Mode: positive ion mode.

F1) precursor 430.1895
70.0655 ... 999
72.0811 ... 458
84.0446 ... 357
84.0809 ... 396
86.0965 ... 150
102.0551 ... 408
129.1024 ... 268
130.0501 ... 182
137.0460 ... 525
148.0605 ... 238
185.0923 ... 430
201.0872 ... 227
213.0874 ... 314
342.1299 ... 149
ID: Small ions: 137.0460 C5H5N4O+, 130.0501 C5H8NO3+, 129.1024 C6H13N2O+, 102.0551 C4H8NO2+, 86.0965 C5H12N+, 84.0809 C5H10N+, 84.0446 C4H6NO+, 72.0811 C4H10N+, 70.0655 C4H8N+. Often a marker: 86.0965 (leucine or isoleucine immonium), 84.0809 (lysine or pipecolate immonium), 84.0446 (glutamate or glutamine fragment); isomers are possible. No confident formula. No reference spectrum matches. Retention 0.4 min.

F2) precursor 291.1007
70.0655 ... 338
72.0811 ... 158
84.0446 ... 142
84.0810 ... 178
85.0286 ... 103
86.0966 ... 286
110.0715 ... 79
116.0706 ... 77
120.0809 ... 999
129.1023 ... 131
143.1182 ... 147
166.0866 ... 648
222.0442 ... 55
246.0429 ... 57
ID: Ranked ion formulas (unconfirmed): C11H19N2O5S+, score 0.56. Top candidate: [M+H]+ of C11H18N2O5S. If C11H19N2O5S+: main product ions: 246.0429 C9H12NO5S+, 222.0442 C7H12NO5S+, 166.0866 C9H12NO2+, 143.1182 C7H15N2O+, 129.1023 C6H13N2O+, 120.0809 C8H10N+, 116.0706 C5H10NO2+, 86.0966 C5H12N+, 85.0286 C4H5O2+, 84.0810 C5H10N+, 84.0446 C4H6NO+, 72.0811 C4H10N+, 70.0655 C4H8N+. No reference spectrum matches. Retention 0.5 min.

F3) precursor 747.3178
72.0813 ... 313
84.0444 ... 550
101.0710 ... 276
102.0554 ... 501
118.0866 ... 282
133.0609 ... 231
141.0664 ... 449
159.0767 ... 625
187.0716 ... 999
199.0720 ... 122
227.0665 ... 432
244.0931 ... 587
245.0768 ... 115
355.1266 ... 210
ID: Small ions: 159.0767 C6H11N2O3+, 141.0664 C6H9N2O2+, 118.0866 C5H12NO2+, 102.0554 C4H8NO2+, 101.0710 C4H9N2O+, 84.0444 C4H6NO+, 72.0813 C4H10N+. Often a marker: 84.0444 (glutamate or glutamine fragment); isomers are possible. No confident formula. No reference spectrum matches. Retention 0.7 min.

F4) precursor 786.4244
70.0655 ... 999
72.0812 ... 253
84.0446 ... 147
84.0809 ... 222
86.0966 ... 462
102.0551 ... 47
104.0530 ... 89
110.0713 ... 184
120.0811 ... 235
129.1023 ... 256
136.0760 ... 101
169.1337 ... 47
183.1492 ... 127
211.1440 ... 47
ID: Small ions: 136.0760 C8H10NO+, 129.1023 C6H13N2O+, 120.0811 C8H10N+, 110.0713 C5H8N3+, 86.0966 C5H12N+, 84.0809 C5H10N+, 84.0446 C4H6NO+, 72.0812 C4H10N+, 70.0655 C4H8N+. Often a marker: 120.0811 (phenylalanine immonium), 110.0713 (histidine immonium), 86.0966 (leucine or isoleucine immonium); isomers are possible. No confident formula. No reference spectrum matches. Retention 3.5 min.

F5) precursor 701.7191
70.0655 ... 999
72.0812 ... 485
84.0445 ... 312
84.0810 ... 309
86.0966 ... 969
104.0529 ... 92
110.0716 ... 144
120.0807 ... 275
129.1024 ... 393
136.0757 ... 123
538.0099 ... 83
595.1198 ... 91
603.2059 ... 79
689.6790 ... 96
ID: Small ions: 136.0757 C8H10NO+, 129.1024 C6H13N2O+, 120.0807 C8H10N+, 86.0966 C5H12N+, 84.0810 C5H10N+, 84.0445 C4H6NO+, 72.0812 C4H10N+, 70.0655 C4H8N+. Often a marker: 120.0807 (phenylalanine immonium), 86.0966 (leucine or isoleucine immonium), 84.0810 (lysine or pipecolate immonium); isomers are possible. No confident formula. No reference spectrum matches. Retention 3.7 min.

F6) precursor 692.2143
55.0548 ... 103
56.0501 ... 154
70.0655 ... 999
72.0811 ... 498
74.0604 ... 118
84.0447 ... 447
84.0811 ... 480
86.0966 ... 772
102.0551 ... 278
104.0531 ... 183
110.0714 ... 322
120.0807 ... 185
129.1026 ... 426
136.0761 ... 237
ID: Small ions: 136.0761 C8H10NO+, 129.1026 C6H13N2O+, 120.0807 C8H10N+, 110.0714 C5H8N3+, 102.0551 C4H8NO2+, 86.0966 C5H12N+, 84.0811 C5H10N+, 84.0447 C4H6NO+, 74.0604 C3H8NO+, 72.0811 C4H10N+, 70.0655 C4H8N+, 56.0501 C3H6N+, 55.0548 C4H7+. Often a marker: 136.0761 (tyrosine immonium), 120.0807 (phenylalanine immonium), 110.0714 (histidine immonium); isomers are possible. Ranked ion formulas (unconfirmed): C27H38N3O18+, score 0.17. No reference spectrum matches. Retention 3.8 min.

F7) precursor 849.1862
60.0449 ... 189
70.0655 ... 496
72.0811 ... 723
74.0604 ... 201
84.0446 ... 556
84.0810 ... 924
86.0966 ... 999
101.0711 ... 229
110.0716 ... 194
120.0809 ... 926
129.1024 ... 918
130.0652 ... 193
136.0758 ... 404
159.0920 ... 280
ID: Small ions: 159.0920 C10H11N2+, 136.0758 C8H10NO+, 130.0652 C9H8N+, 129.1024 C6H13N2O+, 120.0809 C8H10N+, 101.0711 C4H9N2O+, 86.0966 C5H12N+, 84.0810 C5H10N+, 84.0446 C4H6NO+, 74.0604 C3H8NO+, 72.0811 C4H10N+, 70.0655 C4H8N+, 60.0449 C2H6NO+. Often a marker: 159.0920 (tryptophan immonium), 136.0758 (tyrosine immonium), 130.0652 (indole methylene); isomers are possible. No confident formula. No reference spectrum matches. Retention 3.9 min.

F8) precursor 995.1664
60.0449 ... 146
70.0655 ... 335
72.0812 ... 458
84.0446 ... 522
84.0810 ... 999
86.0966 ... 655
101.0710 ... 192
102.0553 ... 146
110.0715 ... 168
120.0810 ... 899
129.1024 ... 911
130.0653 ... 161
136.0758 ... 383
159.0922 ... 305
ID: Small ions: 159.0922 C10H11N2+, 136.0758 C8H10NO+, 130.0653 C9H8N+, 129.1024 C6H13N2O+, 120.0810 C8H10N+, 110.0715 C5H8N3+, 102.0553 C4H8NO2+, 101.0710 C4H9N2O+, 86.0966 C5H12N+, 84.0810 C5H10N+, 84.0446 C4H6NO+, 72.0812 C4H10N+, 70.0655 C4H8N+, 60.0449 C2H6NO+. Often a marker: 159.0922 (tryptophan immonium), 136.0758 (tyrosine immonium), 130.0653 (indole methylene); isomers are possible. No confident formula. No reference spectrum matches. Retention 3.9 min.

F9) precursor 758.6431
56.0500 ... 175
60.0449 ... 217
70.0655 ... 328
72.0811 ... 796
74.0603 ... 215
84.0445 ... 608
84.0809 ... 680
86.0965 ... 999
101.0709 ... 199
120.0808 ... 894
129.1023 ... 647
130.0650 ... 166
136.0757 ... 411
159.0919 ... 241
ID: Small ions: 159.0919 C10H11N2+, 136.0757 C8H10NO+, 130.0650 C9H8N+, 129.1023 C6H13N2O+, 120.0808 C8H10N+, 101.0709 C4H9N2O+, 86.0965 C5H12N+, 84.0809 C5H10N+, 84.0445 C4H6NO+, 74.0603 C3H8NO+, 72.0811 C4H10N+, 70.0655 C4H8N+, 60.0449 C2H6NO+, 56.0500 C3H6N+. Often a marker: 159.0919 (tryptophan immonium), 136.0757 (tyrosine immonium), 130.0650 (indole methylene); isomers are possible. No confident formula. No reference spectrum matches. Retention 3.9 min.

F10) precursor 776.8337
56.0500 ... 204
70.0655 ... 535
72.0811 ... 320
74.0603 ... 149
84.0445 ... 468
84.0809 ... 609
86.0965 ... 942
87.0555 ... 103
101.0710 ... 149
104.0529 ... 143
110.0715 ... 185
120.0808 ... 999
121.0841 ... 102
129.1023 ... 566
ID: Small ions: 129.1023 C6H13N2O+, 120.0808 C8H10N+, 110.0715 C5H8N3+, 101.0710 C4H9N2O+, 87.0555 C3H7N2O+, 86.0965 C5H12N+, 84.0809 C5H10N+, 84.0445 C4H6NO+, 74.0603 C3H8NO+, 72.0811 C4H10N+, 70.0655 C4H8N+, 56.0500 C3H6N+. Often a marker: 120.0808 (phenylalanine immonium), 110.0715 (histidine immonium), 86.0965 (leucine or isoleucine immonium); isomers are possible. No confident formula. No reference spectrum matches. Retention 4.1 min.

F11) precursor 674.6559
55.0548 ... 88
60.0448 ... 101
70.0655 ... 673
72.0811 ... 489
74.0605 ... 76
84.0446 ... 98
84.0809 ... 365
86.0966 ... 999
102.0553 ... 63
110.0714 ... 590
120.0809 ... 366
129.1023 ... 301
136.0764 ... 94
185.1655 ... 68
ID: Small ions: 136.0764 C8H10NO+, 129.1023 C6H13N2O+, 120.0809 C8H10N+, 110.0714 C5H8N3+, 102.0553 C4H8NO2+, 86.0966 C5H12N+, 84.0809 C5H10N+, 84.0446 C4H6NO+, 74.0605 C3H8NO+, 72.0811 C4H10N+, 70.0655 C4H8N+, 60.0448 C2H6NO+, 55.0548 C4H7+. Often a marker: 120.0809 (phenylalanine immonium), 110.0714 (histidine immonium), 86.0966 (leucine or isoleucine immonium); isomers are possible. Ranked ion formulas (unconfirmed): C43H84N3O2+, score 0.47. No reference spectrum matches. Retention 4.4 min.

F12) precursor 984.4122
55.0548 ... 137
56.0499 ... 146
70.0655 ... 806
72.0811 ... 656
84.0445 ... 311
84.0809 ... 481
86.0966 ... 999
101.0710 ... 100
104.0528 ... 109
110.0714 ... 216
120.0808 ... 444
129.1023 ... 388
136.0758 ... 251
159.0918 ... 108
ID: Small ions: 159.0918 C10H11N2+, 136.0758 C8H10NO+, 129.1023 C6H13N2O+, 120.0808 C8H10N+, 110.0714 C5H8N3+, 101.0710 C4H9N2O+, 86.0966 C5H12N+, 84.0809 C5H10N+, 84.0445 C4H6NO+, 72.0811 C4H10N+, 70.0655 C4H8N+, 56.0499 C3H6N+, 55.0548 C4H7+. Often a marker: 136.0758 (tyrosine immonium), 120.0808 (phenylalanine immonium), 110.0714 (histidine immonium); isomers are possible. No confident formula. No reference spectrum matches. Retention 4.7 min.

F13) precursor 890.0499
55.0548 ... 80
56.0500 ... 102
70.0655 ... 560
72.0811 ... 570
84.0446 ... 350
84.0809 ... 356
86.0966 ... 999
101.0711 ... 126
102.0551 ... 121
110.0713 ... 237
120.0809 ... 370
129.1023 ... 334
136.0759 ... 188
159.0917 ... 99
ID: Small ions: 159.0917 C10H11N2+, 136.0759 C8H10NO+, 129.1023 C6H13N2O+, 120.0809 C8H10N+, 110.0713 C5H8N3+, 102.0551 C4H8NO2+, 101.0711 C4H9N2O+, 86.0966 C5H12N+, 84.0809 C5H10N+, 84.0446 C4H6NO+, 72.0811 C4H10N+, 70.0655 C4H8N+, 56.0500 C3H6N+, 55.0548 C4H7+. Often a marker: 136.0759 (tyrosine immonium), 120.0809 (phenylalanine immonium), 110.0713 (histidine immonium); isomers are possible. No confident formula. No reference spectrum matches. Retention 4.9 min.

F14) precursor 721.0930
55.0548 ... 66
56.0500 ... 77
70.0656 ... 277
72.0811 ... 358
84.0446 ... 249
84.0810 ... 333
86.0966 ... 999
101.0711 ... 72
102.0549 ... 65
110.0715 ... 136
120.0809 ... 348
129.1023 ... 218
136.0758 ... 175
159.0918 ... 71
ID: Small ions: 159.0918 C10H11N2+, 136.0758 C8H10NO+, 129.1023 C6H13N2O+, 120.0809 C8H10N+, 110.0715 C5H8N3+, 102.0549 C4H8NO2+, 101.0711 C4H9N2O+, 86.0966 C5H12N+, 84.0810 C5H10N+, 84.0446 C4H6NO+, 72.0811 C4H10N+, 70.0656 C4H8N+, 56.0500 C3H6N+, 55.0548 C4H7+. Often a marker: 136.0758 (tyrosine immonium), 120.0809 (phenylalanine immonium), 86.0966 (leucine or isoleucine immonium); isomers are possible. No confident formula. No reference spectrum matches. Retention 4.9 min.

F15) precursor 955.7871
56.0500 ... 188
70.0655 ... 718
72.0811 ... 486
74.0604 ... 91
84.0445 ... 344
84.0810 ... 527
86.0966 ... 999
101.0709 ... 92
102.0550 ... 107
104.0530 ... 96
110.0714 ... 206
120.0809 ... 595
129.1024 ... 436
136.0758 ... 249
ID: Small ions: 136.0758 C8H10NO+, 129.1024 C6H13N2O+, 120.0809 C8H10N+, 110.0714 C5H8N3+, 102.0550 C4H8NO2+, 101.0709 C4H9N2O+, 86.0966 C5H12N+, 84.0810 C5H10N+, 84.0445 C4H6NO+, 74.0604 C3H8NO+, 72.0811 C4H10N+, 70.0655 C4H8N+, 56.0500 C3H6N+. Often a marker: 136.0758 (tyrosine immonium), 120.0809 (phenylalanine immonium), 110.0714 (histidine immonium); isomers are possible. No confident formula. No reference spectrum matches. Retention 5.1 min.
